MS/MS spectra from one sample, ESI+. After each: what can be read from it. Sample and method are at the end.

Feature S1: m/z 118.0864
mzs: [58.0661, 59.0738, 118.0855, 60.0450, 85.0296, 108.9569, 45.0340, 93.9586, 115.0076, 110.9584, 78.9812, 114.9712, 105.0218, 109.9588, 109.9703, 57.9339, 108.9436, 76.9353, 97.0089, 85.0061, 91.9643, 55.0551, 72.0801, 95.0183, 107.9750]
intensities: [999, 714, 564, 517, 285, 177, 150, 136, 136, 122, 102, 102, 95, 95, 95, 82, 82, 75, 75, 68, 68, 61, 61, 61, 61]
Neutral losses: C2H4O2 to 58.0661. Fragments with one fitting formula: 72.0801 C4H10N+, 60.0450 C2H6NO+, 58.0661 C3H8N+, 55.0551 C4H7+, 45.0340 C2H5O+. Formula candidates: C5H12NO2+, score 0.45. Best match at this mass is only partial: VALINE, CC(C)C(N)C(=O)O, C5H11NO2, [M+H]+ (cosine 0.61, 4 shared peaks). It comes off at 6.5 min.

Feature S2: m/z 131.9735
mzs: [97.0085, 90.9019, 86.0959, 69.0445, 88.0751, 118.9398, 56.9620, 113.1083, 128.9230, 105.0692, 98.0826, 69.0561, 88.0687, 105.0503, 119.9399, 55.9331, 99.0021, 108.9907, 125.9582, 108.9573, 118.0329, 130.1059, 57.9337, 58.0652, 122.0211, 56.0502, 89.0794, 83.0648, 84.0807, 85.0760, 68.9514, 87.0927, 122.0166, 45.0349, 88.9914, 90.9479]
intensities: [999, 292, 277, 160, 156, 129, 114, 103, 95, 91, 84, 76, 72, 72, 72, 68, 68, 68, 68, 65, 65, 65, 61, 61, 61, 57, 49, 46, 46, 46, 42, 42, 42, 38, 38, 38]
No confident formula. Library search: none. It comes off at 6.6 min.

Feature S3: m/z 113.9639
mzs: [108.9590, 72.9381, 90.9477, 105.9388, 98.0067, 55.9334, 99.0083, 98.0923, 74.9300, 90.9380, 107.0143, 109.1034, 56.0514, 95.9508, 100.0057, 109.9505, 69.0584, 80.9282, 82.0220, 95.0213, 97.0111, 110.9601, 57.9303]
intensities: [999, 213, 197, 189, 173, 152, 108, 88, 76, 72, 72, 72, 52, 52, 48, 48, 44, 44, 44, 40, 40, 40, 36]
Reads as inorganic or metal-containing ion. Confidence 0.80. It comes off at 6.6 min.

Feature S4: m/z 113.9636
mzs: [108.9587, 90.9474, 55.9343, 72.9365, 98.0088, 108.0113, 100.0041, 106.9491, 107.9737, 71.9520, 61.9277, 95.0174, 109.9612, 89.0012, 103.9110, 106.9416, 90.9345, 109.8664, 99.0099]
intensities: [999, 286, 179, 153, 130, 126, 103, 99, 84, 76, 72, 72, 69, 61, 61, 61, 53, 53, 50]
Reads as inorganic or metal-containing ion. Confidence 0.80. It comes off at 6.4 min.

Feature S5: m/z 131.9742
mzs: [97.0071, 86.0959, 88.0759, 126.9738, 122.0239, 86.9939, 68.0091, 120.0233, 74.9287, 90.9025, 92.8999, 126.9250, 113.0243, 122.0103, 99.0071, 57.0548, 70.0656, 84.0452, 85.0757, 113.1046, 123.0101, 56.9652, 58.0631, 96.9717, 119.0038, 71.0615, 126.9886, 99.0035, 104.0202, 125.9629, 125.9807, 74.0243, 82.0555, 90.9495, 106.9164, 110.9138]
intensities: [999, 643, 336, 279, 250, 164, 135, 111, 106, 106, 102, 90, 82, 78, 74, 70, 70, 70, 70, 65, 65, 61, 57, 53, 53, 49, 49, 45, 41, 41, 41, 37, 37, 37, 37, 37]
No confident formula. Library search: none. It comes off at 6.6 min.

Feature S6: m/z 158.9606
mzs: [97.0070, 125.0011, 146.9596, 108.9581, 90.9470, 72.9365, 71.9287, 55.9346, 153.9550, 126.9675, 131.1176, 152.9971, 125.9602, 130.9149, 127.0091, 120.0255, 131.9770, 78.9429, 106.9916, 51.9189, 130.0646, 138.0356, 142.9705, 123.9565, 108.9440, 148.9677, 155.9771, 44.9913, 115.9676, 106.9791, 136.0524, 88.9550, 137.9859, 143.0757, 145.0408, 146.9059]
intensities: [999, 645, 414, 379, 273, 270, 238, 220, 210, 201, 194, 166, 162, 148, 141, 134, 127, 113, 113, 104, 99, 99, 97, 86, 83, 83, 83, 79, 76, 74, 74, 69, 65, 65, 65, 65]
Reads as inorganic or metal-containing ion. Confidence 0.65. It comes off at 6.6 min.

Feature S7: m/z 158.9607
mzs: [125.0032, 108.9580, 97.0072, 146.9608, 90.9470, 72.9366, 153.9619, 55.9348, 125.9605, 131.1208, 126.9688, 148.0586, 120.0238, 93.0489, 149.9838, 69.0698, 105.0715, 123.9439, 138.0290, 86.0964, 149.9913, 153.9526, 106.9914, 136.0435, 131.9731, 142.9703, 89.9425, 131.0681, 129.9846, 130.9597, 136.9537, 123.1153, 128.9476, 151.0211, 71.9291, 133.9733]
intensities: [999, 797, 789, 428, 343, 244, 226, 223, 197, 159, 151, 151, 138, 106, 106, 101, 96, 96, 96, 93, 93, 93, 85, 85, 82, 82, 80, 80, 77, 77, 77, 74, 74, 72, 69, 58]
Reads as inorganic or metal-containing ion. Confidence 0.80. It comes off at 6.6 min.

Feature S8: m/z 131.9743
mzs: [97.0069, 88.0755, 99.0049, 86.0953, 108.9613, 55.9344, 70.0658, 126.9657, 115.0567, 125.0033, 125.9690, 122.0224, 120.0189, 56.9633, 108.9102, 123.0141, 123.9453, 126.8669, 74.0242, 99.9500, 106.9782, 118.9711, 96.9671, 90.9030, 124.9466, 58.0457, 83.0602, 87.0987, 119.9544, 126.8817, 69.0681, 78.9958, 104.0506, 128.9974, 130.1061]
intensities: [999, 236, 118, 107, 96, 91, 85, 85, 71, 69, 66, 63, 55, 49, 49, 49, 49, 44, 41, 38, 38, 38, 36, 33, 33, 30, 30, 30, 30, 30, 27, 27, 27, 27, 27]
No confident formula. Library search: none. It comes off at 6.5 min.

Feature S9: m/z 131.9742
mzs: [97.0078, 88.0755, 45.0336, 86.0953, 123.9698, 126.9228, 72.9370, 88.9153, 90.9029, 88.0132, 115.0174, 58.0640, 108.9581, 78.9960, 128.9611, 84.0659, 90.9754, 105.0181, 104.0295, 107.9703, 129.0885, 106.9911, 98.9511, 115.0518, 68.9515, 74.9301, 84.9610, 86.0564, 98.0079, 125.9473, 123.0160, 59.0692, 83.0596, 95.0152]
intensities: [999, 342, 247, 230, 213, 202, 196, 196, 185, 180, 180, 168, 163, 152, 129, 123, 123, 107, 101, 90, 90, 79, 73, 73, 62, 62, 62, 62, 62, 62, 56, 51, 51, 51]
No confident formula. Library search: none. It comes off at 6.5 min.

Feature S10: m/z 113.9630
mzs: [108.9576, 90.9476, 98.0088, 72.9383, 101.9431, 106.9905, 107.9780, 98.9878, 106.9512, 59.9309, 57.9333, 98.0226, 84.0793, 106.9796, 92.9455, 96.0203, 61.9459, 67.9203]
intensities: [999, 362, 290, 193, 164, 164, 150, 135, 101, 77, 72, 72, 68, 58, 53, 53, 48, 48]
Reads as inorganic or metal-containing ion. Confidence 0.65. It comes off at 6.6 min.

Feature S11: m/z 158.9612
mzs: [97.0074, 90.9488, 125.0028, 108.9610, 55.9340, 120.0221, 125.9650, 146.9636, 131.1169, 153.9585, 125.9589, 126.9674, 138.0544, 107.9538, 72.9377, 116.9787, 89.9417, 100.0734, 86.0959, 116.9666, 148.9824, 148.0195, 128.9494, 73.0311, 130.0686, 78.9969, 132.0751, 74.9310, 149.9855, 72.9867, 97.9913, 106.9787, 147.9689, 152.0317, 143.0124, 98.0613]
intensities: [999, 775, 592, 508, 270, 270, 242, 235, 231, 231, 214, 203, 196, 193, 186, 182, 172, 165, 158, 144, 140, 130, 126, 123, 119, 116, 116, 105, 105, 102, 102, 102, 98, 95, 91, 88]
Reads as inorganic or metal-containing ion. Confidence 0.80. It comes off at 6.6 min.

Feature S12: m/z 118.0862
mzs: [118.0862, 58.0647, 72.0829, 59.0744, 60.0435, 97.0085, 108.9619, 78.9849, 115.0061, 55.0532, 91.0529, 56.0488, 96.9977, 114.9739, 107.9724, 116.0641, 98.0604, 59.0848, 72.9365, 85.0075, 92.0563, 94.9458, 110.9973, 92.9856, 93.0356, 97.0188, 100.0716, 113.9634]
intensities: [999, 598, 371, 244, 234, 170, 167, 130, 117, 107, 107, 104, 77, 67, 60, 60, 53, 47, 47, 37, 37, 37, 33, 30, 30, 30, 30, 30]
Ion formula C5H12NO2+; adduct and structure open. It comes off at 6.5 min.

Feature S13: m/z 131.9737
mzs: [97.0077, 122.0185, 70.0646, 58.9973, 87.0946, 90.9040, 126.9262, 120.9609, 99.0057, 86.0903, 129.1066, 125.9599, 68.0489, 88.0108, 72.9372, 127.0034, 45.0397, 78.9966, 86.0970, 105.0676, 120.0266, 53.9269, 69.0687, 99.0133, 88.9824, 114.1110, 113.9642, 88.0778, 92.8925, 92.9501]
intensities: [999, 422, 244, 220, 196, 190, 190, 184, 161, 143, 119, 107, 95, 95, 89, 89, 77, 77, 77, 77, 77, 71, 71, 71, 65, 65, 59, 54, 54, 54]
No confident formula. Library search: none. It comes off at 6.4 min.

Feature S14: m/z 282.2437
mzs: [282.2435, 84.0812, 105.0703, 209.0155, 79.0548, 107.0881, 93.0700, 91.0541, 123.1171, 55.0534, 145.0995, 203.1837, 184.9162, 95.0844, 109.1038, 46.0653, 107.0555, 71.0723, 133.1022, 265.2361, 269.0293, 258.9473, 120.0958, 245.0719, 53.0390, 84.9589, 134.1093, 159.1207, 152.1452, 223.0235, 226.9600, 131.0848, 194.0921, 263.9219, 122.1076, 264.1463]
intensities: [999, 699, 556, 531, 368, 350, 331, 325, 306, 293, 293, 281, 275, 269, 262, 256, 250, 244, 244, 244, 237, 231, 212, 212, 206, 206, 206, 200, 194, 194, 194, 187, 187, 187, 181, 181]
Ion formula probably C17H32NO2+. A better scan would help confirm this. It comes off at 6.4 min.

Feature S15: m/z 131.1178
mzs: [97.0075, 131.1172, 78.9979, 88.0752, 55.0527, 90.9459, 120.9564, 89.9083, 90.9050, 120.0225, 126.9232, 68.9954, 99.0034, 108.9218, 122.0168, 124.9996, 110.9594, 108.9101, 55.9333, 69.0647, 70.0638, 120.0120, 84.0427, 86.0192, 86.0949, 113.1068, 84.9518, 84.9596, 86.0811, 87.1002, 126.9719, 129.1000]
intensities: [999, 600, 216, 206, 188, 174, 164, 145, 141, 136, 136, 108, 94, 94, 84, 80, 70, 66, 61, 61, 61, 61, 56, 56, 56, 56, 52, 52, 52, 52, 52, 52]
C6H15N2O+; most likely C6H14N2O as [M+H]+. No structure assigned. Much of the strong signal is not assigned to this ion. It comes off at 6.5 min.

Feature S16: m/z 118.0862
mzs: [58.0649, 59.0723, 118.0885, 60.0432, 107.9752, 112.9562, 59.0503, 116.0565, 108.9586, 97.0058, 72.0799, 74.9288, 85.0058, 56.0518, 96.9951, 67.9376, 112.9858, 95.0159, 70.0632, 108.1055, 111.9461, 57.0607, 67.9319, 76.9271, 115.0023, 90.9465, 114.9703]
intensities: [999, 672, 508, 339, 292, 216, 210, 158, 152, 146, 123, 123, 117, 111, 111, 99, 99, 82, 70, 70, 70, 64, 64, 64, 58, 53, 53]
Neutral losses: CH2O2 to 72.0799, C2H4O2 to 58.0649. Fragments with one fitting formula: 72.0799 C4H10N+, 58.0649 C3H8N+. No confident formula. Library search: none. It comes off at 6.5 min.

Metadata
Species: Dictyotales
Mass spectrometer: UHPLC-ESI-MS qTof
Preparation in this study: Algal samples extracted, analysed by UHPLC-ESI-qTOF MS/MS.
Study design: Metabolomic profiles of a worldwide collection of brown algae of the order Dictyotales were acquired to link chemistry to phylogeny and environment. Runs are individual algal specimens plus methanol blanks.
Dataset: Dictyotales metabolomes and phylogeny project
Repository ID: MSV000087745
